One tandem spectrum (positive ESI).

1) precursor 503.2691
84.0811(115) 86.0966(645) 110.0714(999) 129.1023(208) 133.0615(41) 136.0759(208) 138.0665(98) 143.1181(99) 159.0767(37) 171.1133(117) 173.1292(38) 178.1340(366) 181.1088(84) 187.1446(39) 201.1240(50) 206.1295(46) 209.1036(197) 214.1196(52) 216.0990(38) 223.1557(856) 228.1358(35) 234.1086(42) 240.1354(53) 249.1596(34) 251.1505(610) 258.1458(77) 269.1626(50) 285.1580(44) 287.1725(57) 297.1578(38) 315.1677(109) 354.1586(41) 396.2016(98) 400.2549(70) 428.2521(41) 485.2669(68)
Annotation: Fragments with one fitting formula: 143.1181 C7H15N2O+, 136.0759 C8H10NO+, 110.0714 C5H8N3+, 86.0966 C5H12N+, 84.0811 C5H10N+. Formula: undetermined. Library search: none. Observed at 1.0 min.

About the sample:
Organism: Escherichia coli
MS platform: Q Exactive
Sample metadata: strain: Nissle; treatment: domoic acid; method: chelomics; material: culture extract
Title: 01212021 Chelomics-versus-native-metabolomics benchmarking data
Keywords: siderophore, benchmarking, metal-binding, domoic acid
